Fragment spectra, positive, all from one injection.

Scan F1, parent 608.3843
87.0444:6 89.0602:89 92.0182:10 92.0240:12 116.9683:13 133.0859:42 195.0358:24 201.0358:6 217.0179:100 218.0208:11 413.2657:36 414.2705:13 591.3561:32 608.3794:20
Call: The ion is C26H58NO14+. RT 398 s.

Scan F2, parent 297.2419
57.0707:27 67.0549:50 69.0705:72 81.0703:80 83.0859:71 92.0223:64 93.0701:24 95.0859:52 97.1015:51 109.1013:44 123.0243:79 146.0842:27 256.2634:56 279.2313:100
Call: The ion is C18H33O3+. RT 562 s.
Peak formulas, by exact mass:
- 57.0707 = C4H9+
- 67.0549 = C5H7+
- 69.0705 = C5H9+
- 81.0703 = C6H9+
- 83.0859 = C6H11+
- 93.0701 = C7H9+
- 95.0859 = C7H11+
- 97.1015 = C7H13+
- 109.1013 = C8H13+ (loss of C10H20O3)

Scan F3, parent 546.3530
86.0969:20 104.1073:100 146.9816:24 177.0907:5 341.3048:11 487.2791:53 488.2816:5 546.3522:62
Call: C26H54NNaO7P+; most likely C26H54NO7P as [M+Na]+. No structure assigned. RT 343 s.
Peak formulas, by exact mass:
- 86.0969 = C5H12N+
- 104.1073 = C5H14NO+
- 146.9816 = C2H5NaO4P+
- 177.0907 = C11H13O2+
- 341.3048 = C21H41O3+
- 546.3522 = C26H54NNaO7P+ precursor

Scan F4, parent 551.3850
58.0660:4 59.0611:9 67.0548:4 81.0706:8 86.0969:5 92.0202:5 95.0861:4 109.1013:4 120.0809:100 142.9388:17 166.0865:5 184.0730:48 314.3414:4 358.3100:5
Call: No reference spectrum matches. No formula scored well. By mass alone: 120.0809 C8H10N+, 86.0969 C5H12N+. Often a marker: 120.0809 (phenylalanine immonium); isomers are possible. RT 358 s.

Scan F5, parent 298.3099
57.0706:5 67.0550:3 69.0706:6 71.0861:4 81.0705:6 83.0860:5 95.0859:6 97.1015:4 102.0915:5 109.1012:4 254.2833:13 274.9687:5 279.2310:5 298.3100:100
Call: The ion is C19H40NO+. RT 424 s.
Peak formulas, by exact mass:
- 57.0706 = C4H9+
- 67.0550 = C5H7+
- 69.0706 = C5H9+
- 71.0861 = C5H11+
- 81.0705 = C6H9+
- 83.0860 = C6H11+
- 95.0859 = C7H11+
- 97.1015 = C7H13+
- 102.0915 = C5H12NO+ (loss of C14H28)
- 109.1012 = C8H13+ (loss of C11H27NO)
- 298.3100 = C19H40NO+ precursor

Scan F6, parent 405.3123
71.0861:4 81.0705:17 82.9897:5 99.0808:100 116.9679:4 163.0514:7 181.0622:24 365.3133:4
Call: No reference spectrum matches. Ranked ion formulas (unconfirmed): C22H46O4P+ (57% of fragment height). By mass alone: 99.0808 C6H11O+, 81.0705 C6H9+. RT 398 s.

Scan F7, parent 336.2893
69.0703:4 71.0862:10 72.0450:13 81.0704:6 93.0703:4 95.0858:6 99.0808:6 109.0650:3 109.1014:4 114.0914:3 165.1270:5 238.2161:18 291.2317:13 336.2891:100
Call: C21H38NO2+; most likely C21H37NO2 as [M+H]+. No structure assigned. RT 297 s.
Peak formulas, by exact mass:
- 69.0703 = C5H9+
- 71.0862 = C5H11+
- 72.0450 = C3H6NO+
- 81.0704 = C6H9+
- 93.0703 = C7H9+
- 95.0858 = C7H11+
- 99.0808 = C6H11O+
- 109.0650 = C7H9O+
- 109.1014 = C8H13+
- 114.0914 = C6H12NO+
- 165.1270 = C11H17O+ (loss of C10H21NO)
- 291.2317 = C19H31O2+ (loss of C2H7N)
- 336.2891 = C21H38NO2+ precursor

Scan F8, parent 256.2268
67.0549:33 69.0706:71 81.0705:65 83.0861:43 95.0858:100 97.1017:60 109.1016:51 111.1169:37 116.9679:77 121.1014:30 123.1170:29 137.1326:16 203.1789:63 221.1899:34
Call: C15H30NO2+; most likely C15H26O2 as [M+NH4]+. No structure assigned. RT 335 s.
Peak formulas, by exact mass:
- 67.0549 = C5H7+ (loss of C10H23NO2)
- 69.0706 = C5H9+ (loss of C10H21NO2)
- 81.0705 = C6H9+ (loss of C9H21NO2)
- 83.0861 = C6H11+ (loss of C9H19NO2)
- 95.0858 = C7H11+ (loss of C8H19NO2)
- 97.1017 = C7H13+ (loss of C8H17NO2)
- 109.1016 = C8H13+ (loss of C7H17NO2)
- 111.1169 = C8H15+ (loss of C7H15NO2)
- 121.1014 = C9H13+ (loss of C6H17NO2)
- 123.1170 = C9H15+ (loss of C6H15NO2)
- 137.1326 = C10H17+ (loss of C5H13NO2)
- 221.1899 = C15H25O+ (loss of H2O + NH3)

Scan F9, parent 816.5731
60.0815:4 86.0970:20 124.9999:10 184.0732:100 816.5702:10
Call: Tentative composition C44H83NO10P+. RT 524 s.
Peak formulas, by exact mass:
- 86.0970 = C5H12N+
- 124.9999 = C2H6O4P+
- 184.0732 = C5H15NO4P+
- 816.5702 = C44H83NO10P+ precursor

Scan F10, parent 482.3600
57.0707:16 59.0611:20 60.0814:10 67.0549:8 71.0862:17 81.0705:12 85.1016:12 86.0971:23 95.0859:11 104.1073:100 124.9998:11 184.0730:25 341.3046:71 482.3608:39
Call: A weak lead: LPC O-16:0, C24H52NO6P, [M+H]+. RT 292 s.
Peak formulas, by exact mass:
- 57.0707 = C4H9+
- 60.0814 = C3H10N+
- 67.0549 = C5H7+
- 71.0862 = C5H11+
- 81.0705 = C6H9+
- 85.1016 = C6H13+
- 86.0971 = C5H12N+
- 95.0859 = C7H11+
- 104.1073 = C5H14NO+
- 124.9998 = C2H6O4P+
- 184.0730 = C5H15NO4P+
- 482.3608 = C24H53NO6P+ precursor

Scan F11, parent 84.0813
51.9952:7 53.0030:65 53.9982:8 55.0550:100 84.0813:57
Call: Tentative composition C5H10N+. RT 364 s.
Peak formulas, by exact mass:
- 55.0550 = C4H7+ (loss of CH3N)
- 84.0813 = C5H10N+ precursor

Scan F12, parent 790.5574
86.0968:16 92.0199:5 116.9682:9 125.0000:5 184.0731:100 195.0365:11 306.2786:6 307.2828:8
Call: A weak lead: PC 34:2;O2, C42H80NO10P, [M+H]+. RT 476 s.
Peak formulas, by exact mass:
- 86.0968 = C5H12N+
- 125.0000 = C2H6O4P+
- 184.0731 = C5H15NO4P+

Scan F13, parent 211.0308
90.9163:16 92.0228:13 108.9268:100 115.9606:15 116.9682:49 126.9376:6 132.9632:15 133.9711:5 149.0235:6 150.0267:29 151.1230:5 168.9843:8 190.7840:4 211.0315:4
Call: Likely inorganic or metal-containing ion. RT 550 s.

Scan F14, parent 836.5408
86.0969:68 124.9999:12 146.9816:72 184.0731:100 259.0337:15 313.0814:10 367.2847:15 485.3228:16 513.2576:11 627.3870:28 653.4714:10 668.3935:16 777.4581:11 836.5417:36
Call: Tentative composition C44H80NNaO10P+. RT 533 s.
Peak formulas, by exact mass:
- 86.0969 = C5H12N+
- 146.9816 = C2H5NaO4P+
- 313.0814 = C12H19NaO6P+
- 367.2847 = C22H39O4+
- 653.4714 = C41H66O4P+ (loss of C3H14NNaO6)
- 836.5417 = C44H80NNaO10P+ precursor

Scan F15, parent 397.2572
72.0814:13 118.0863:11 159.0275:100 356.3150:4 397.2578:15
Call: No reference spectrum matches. No formula scored well. By mass alone: 118.0863 C5H12NO2+, 72.0814 C4H10N+. RT 333 s.

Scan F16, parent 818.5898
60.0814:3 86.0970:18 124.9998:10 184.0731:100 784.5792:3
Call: A weak lead: PC 36:2;O2, C44H84NO10P, [M+H]+. RT 572 s.
Peak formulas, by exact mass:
- 86.0970 = C5H12N+
- 124.9998 = C2H6O4P+
- 184.0731 = C5H15NO4P+

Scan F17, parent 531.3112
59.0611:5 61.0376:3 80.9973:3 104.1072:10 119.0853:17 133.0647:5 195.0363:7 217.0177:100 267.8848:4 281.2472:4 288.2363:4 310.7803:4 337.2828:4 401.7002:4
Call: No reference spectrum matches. No formula scored well. By mass alone: 133.0647 C9H9O+, 104.1072 C5H14NO+. RT 332 s.

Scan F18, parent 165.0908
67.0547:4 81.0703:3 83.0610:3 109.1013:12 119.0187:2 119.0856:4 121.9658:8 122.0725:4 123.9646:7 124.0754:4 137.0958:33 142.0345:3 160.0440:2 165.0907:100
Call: C10H13O2+; most likely C10H12O2 as [M+H]+. No structure assigned. RT 381 s.
Possible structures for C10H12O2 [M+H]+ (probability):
- Duroquinone, CC1=C(C)C(=O)C(C)=C(C)C1=O 0.37
- not listed 0.63
Peak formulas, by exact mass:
- 67.0547 = C5H7+ (loss of C5H6O2)
- 81.0703 = C6H9+ (loss of C4H4O2)
- 109.1013 = C8H13+ (loss of C2O2)
- 119.0856 = C9H11+ (loss of CH2O2)
- 122.0725 = C8H10O+•
- 137.0958 = C9H13O+ (loss of CO)
- 165.0907 = C10H13O2+ precursor

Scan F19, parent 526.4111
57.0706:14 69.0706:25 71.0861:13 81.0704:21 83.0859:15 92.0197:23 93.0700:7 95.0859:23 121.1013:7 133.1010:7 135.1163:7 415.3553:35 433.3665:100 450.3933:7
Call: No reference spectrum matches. No formula scored well. By mass alone: 121.1013 C9H13+, 95.0859 C7H11+, 93.0700 C7H9+, 83.0859 C6H11+, 81.0704 C6H9+, 71.0861 C5H11+, 69.0706 C5H9+. RT 493 s.

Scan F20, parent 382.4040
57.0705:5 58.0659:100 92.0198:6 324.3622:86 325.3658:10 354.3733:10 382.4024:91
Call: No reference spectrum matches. No formula scored well. Precursor loses C2H4 to 354.3733. By mass alone: 57.0705 C4H9+. RT 384 s.

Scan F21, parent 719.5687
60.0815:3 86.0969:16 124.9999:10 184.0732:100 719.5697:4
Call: C39H80N2O7P+; most likely C39H79N2O7P as [M+H]+. No structure assigned. RT 577 s.
Peak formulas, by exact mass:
- 86.0969 = C5H12N+
- 124.9999 = C2H6O4P+
- 184.0732 = C5H15NO4P+
- 719.5697 = C39H80N2O7P+ precursor

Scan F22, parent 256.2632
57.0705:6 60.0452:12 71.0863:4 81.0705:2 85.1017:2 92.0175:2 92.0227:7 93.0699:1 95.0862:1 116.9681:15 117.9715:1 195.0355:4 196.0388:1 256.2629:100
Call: Tentative composition C16H34NO+. RT 323 s.

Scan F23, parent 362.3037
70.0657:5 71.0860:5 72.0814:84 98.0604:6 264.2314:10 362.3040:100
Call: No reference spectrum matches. No formula scored well. By mass alone: 98.0604 C5H8NO+, 72.0814 C4H10N+, 71.0860 C5H11+, 70.0657 C4H8N+. RT 326 s.

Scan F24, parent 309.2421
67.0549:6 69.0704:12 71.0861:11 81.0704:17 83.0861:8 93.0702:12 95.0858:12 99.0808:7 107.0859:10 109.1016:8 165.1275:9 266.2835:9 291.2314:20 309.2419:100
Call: The ion is C19H33O3+. RT 312 s.
Peak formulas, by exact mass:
- 67.0549 = C5H7+
- 69.0704 = C5H9+
- 71.0861 = C5H11+
- 81.0704 = C6H9+
- 83.0861 = C6H11+
- 93.0702 = C7H9+
- 95.0858 = C7H11+
- 99.0808 = C6H11O+
- 107.0859 = C8H11+
- 109.1016 = C8H13+
- 165.1275 = C11H17O+ (loss of C8H16O2)
- 309.2419 = C19H33O3+ precursor

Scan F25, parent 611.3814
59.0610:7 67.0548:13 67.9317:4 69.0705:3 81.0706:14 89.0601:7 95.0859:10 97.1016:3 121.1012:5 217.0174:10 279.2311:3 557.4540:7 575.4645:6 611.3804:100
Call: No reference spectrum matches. No formula scored well. By mass alone: 121.1012 C9H13+, 97.1016 C7H13+, 95.0859 C7H11+, 89.0601 C4H9O2+, 81.0706 C6H9+, 69.0705 C5H9+, 67.0548 C5H7+, 59.0610 C2H7N2+. Often a marker: 89.0601 (polyethylene glycol unit); isomers are possible. RT 370 s.

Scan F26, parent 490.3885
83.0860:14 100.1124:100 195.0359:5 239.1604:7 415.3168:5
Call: C30H52NO4+; most likely C30H51NO4 as [M+H]+. No structure assigned. RT 414 s.
Peak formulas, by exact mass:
- 83.0860 = C6H11+
- 100.1124 = C6H14N+

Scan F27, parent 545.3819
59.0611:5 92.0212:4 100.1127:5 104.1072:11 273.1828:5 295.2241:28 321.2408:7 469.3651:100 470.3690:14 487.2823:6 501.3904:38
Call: Tentative composition C31H54NaO6+. Another ion of the same compound would help confirm this. RT 530 s.
Peak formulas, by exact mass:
- 273.1828 = C16H26NaO2+
- 321.2408 = C18H34NaO3+
- 469.3651 = C29H50NaO3+ (loss of C2H4O3)

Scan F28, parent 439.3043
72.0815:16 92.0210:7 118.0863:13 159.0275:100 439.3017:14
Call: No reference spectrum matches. No formula scored well. By mass alone: 118.0863 C5H12NO2+, 72.0815 C4H10N+. RT 484 s.

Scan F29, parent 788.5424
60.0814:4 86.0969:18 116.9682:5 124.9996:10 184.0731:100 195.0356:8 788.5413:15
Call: Probably PS 36:2, C42H78NO10P, as [M+H]+. RT 447 s.
Peak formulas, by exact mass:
- 86.0969 = C5H12N+
- 124.9996 = C2H6O4P+
- 184.0731 = C5H15NO4P+
- 788.5413 = C42H79NO10P+ precursor

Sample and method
Species: Homo sapiens
Instrument: Q-Exactive MS
Study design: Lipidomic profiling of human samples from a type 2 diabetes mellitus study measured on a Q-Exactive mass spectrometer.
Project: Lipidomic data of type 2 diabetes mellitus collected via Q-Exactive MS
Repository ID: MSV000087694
